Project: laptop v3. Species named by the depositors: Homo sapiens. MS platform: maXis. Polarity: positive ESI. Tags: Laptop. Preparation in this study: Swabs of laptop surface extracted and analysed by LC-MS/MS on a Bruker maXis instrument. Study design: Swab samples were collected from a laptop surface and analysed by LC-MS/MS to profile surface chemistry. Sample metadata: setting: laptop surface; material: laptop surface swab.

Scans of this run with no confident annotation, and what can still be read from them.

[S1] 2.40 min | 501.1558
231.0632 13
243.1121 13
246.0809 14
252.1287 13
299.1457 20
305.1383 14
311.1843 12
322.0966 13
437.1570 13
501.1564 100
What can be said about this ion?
Best ion formula, uncertain: C20H30NaO13+. This spectrum alone may not be enough to confirm it.

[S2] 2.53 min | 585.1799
123.0439 38 C7H7O2+
139.0392 100 C7H7O3+
147.0447 43 C9H7O2+
161.0530 14
185.0852 12
207.0680 14
291.0891 19
292.0844 17
365.1419 13 C15H25O10+
397.1453 15
What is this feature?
Composition C26H33O15+; not identified further. A better scan would help confirm this. Confidence 0.95.

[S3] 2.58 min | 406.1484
94.0441 12
95.0457 12
123.0424 18
151.0394 100 C8H7O3+
193.0484 15 C10H9O4+
223.0964 12 C12H15O4+
253.1433 11 C14H21O4+
303.0871 45 C16H15O6+
305.1035 11 C16H17O6+
309.1600 11
Annotation?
Best ion formula, uncertain: C20H24NO8+. A better scan would help confirm this. Confidence 0.75.

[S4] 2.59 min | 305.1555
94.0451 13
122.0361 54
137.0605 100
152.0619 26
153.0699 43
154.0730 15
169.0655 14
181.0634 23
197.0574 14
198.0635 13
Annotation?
No confident formula. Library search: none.

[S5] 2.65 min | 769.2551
123.0444 35 C7H7O2+
139.0389 100 C7H7O3+
140.0393 13
147.0436 25 C9H7O2+
165.0544 28 C9H9O3+
185.0818 69 C9H13O4+
207.0646 26 C11H11O4+
249.0766 12 C13H13O5+
291.0851 54 C15H15O6+
292.0851 17
Annotation?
Best ion formula, uncertain: C35H45O19+. Confidence 0.67.

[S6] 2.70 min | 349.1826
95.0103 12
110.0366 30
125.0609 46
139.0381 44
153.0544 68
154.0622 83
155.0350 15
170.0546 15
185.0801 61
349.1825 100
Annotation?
No confident formula. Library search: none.

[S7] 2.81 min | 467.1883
209.0755 19
236.0656 16 C10H13NaO5+•
251.1261 26
267.1195 27 C12H20NaO5+
281.1367 23
282.1385 19
283.1007 16 C10H19O9+
283.1507 46 C13H24NaO5+
449.1819 27
467.1870 100 C21H32NaO10+ precursor
Which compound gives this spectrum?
[M+Na]+ of C21H32O10; probably dihydrophaseic acid 4-O-glucoside, CC(C=CC1(O)C2(C)COC1(C)CC(OC1OC(CO)C(O)C(O)C1O)C2)=CC(=O)O or a near isomer. This ion alone may not settle the call. Confidence 0.71.

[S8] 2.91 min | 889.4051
159.0784 6
173.0945 7
187.1116 12 C13H15O+
189.0902 7 C12H13O2+
193.0848 10 C11H13O3+
217.1256 6
229.1215 6 C15H17O2+
247.1341 20 C15H19O3+
265.1429 100 C15H21O4+
266.1456 19
Which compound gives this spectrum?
[2M+H]+ of C21H32O10; probably dihydrophaseic acid 4-O-glucoside, CC(C=CC1(O)C2(C)COC1(C)CC(OC1OC(CO)C(O)C(O)C1O)C2)=CC(=O)O or a near isomer. This ion alone may not settle the call. Confidence 0.72.

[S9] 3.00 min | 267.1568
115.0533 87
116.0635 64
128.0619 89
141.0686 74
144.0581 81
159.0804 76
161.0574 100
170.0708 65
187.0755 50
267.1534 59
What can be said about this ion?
No confident formula. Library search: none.

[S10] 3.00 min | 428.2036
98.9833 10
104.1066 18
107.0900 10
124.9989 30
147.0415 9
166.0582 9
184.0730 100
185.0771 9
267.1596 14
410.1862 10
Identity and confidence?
Small ions: 104.1066 C5H14NO+. No confident formula. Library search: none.

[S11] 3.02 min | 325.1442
115.0548 59 C9H7+
128.0621 100 C10H8+•
141.0699 42 C11H9+
147.0455 55
157.0642 32 C11H9O+
163.0389 36 C9H7O3+
175.0416 53
175.0745 37 C11H11O2+
241.0820 34
307.1774 33
Identity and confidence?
Ion C20H21O4+, likely [M+H]+ of C20H20O4; structure open. Confidence 0.84.

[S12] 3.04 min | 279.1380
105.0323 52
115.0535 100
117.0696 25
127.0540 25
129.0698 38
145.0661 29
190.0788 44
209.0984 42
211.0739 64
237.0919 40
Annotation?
Best ion formula, uncertain: C19H19O2+.

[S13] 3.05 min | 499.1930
137.0575 11 C6H10NaO2+
151.0411 8
207.0981 7 C10H16NaO3+
265.1435 14 C15H21O4+
267.1562 55 C13H24NaO4+
268.1672 11 C15H24O4+•
271.1074 7
323.1461 7 C15H24NaO6+
355.1067 6
499.1930 100 C25H32NaO9+ precursor
Which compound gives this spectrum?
Best ion formula, uncertain: C25H32NaO9+. This ion alone may not settle the call. Confidence 0.53.

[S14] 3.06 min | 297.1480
105.0337 25 C7H5O+
107.0507 22
115.0532 28 C9H7+
128.0628 29 C10H8+•
155.0861 31 C12H11+
189.0714 18
199.0746 20 C13H11O2+
211.0750 100 C14H11O2+
212.0778 19
237.0860 34
Which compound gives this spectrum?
Ion C19H21O3+, likely [M+H]+ of C19H20O3; structure open. Confidence 0.83.

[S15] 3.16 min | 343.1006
98.9745 6
105.0320 10
110.0358 7
125.0582 9
140.0476 11 C7H8O3+•
153.0528 6
165.0577 7
181.0498 100 C9H9O4+
182.0519 14
341.1933 13
Annotation?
Composition C15H19O9+; not identified further. A better scan would help confirm this. Confidence 0.95.

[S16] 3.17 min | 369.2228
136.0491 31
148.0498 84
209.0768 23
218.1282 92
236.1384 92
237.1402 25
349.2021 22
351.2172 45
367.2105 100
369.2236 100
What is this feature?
No confident formula. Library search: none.

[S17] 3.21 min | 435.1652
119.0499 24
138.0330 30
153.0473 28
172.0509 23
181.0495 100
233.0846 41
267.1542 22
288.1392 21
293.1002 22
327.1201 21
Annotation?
Best ion formula, uncertain: C22H27O9+. A better scan would help confirm this. Much of the strong signal is not assigned to this ion.

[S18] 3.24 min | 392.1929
134.0668 13
137.0614 10
160.0631 38 C9H8N2O+•
167.0671 16 C4H11N2O5+
172.0614 15
177.0919 18 C11H13O2+
189.0639 11
193.0861 11 C11H13O3+
260.1500 100 C13H18N5O+
261.1541 38
Annotation?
Best ion formula, uncertain: C18H26N5O5+. A better scan would help confirm this. Confidence 0.68.

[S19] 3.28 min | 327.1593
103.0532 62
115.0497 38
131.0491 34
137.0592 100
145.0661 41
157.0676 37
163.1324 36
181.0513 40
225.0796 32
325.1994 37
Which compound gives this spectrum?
Composition C20H23O4+; not identified further. A better scan would help confirm this.

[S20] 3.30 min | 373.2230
105.0709 36 C8H9+
107.0863 41 C8H11+
115.0549 36 C9H7+
121.1012 71 C9H13+
122.0731 49 C8H10O+•
133.1016 100 C10H13+
137.0963 84 C9H13O+
138.0977 37
191.1437 47 C13H19O+
209.1527 46 C13H21O2+
What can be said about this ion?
Ion C19H33O7+, likely [M+H]+ of C19H32O7; structure open. Confidence 0.77.

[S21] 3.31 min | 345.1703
94.0419 12 C6H6O+•
103.0538 32 C8H7+
110.0384 9
122.0363 33 C7H6O2+•
137.0594 100 C8H9O2+
138.0620 17
151.0750 12 C9H11O2+
163.0766 12
181.0476 29
185.1162 49 C10H17O3+
Best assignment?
Ion C20H25O5+, likely [M+H]+ of C20H24O5; structure open. Confidence 0.84.
Ranked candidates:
  3,4-Divanillyltetrahydrofuran, COc1cc(CC2COCC2Cc2ccc(O)c(OC)c2)ccc1O as [M+H]+ (0.31)
  Secoisolariciresinol, COc1cc(CC(CO)C(CO)Cc2ccc(O)c(OC)c2)ccc1O as [M+H-H2O]+ (0.17)
  COc1cc(CC2(Cc3ccc(O)c(OC)c3)CCCO2)ccc1O as [M+H]+ (0.03)
  none of these (0.49)

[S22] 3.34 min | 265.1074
102.0452 27
115.0548 100 C9H7+
117.0698 29 C9H9+
128.0613 22 C10H8+•
145.0639 32 C10H9O+
147.0434 30 C9H7O2+
156.0563 24 C11H8O+•
173.0605 52 C11H9O2+
190.0623 68 C11H10O3+•
217.0853 30 C13H13O3+
What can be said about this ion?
Ion C14H17O5+, likely [M+H]+ of C14H16O5; structure open. Confidence 0.76.
Ranked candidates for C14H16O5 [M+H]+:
  COC(=O)C=CC=Cc1cc(OC)c(O)c(OC)c1 (0.10)
  none of these (0.90)

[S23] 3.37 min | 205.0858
102.0455 40 C8H6+•
103.0531 13 C8H7+
115.0535 100 C9H7+
116.0583 16
117.0713 11
130.0436 12
131.0496 17 C9H7O+
147.0449 31 C9H7O2+
157.0259 13
190.0611 14
Which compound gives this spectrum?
Ion C12H13O3+, likely [M+H]+ of C12H12O3; structure open. Confidence 0.75.

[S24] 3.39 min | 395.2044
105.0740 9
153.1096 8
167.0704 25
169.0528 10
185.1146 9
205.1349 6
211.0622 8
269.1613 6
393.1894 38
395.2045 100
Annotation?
Composition C19H32NaO7+; not identified further. This ion alone may not settle the call.

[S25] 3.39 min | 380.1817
120.0820 11
149.0582 22 C7H7N3O+•
150.0660 34 C7H8N3O+
170.0860 9
202.9449 9
248.1387 100 C13H18N3O2+
249.1394 24
265.1375 9
267.1218 13 C14H19O5+
365.1865 14
What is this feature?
Ion C18H26N3O6+, likely [M+H]+ of C18H25N3O6; structure open. Confidence 0.79.
Ranked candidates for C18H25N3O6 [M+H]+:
  CCCCCC(=O)Cc1cnc2ccn(C3OC(CO)C(O)C3O)c(=O)n12 (0.19)
  none of these (0.81)

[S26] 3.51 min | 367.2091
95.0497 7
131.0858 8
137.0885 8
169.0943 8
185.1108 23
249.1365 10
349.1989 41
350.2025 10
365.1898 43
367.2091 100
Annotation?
Best ion formula, uncertain: C18H32NaO6+. A better scan would help confirm this.

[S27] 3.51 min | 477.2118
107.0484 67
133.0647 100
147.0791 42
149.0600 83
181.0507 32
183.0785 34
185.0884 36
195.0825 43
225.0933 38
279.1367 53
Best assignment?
Best ion formula, uncertain: C25H33O9+. A better scan would help confirm this.

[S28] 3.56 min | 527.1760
125.0604 9 C7H9O2+
140.0466 8
153.0545 28 C8H9O3+
154.0604 18
155.0694 6 C8H11O3+
170.0562 4
181.0494 100 C9H9O4+
182.0533 13
185.0815 15 C9H13O4+
325.0898 5 C15H17O8+
Identity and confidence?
[M+H]+ of C24H30O13; a weak lead is COc1cc(C(=O)OCC2OC(Oc3cc(OC)c(OC)c(OC)c3)C(O)C(O)C2O)cc(OC)c1O or something close to it. Class: Tannins. Confidence 0.52.
Ranked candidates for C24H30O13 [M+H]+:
  COc1cc(C(=O)OCC2OC(Oc3cc(OC)c(OC)c(OC)c3)C(O)C(O)C2O)cc(OC)c1O (0.12)
  COc1cc(OC)c(OC2OC(COC(=O)c3cc(OC)c(O)c(OC)c3)C(O)C(O)C2O)c(OC)c1 (in silico) (0.04)
  none of these (0.84)

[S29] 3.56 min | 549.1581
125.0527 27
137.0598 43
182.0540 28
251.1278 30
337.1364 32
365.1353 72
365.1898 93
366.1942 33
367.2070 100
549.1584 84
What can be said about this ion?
Best ion formula, uncertain: C24H30NaO13+. A better scan would help confirm this.

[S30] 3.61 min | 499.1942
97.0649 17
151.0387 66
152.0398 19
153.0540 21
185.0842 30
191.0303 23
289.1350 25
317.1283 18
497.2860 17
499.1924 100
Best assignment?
Best ion formula, uncertain: C25H32NaO9+. This ion alone may not settle the call.

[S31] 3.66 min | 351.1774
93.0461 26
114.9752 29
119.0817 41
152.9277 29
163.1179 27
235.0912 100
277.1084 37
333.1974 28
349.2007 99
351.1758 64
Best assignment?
Best ion formula, uncertain: C17H28NaO6+. A better scan would help confirm this.

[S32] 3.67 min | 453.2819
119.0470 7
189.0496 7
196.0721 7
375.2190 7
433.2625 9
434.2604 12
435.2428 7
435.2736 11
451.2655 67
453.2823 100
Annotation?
No confident formula. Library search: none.

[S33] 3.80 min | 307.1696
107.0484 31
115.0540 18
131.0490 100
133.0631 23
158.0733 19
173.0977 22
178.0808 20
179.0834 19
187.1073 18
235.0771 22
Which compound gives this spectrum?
Best ion formula, uncertain: C21H23O2+. Much of the strong signal is not assigned to this ion.

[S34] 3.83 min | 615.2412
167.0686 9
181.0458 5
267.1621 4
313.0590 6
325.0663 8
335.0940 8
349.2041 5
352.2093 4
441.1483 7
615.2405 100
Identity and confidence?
Best ion formula, uncertain: C30H40NaO12+.
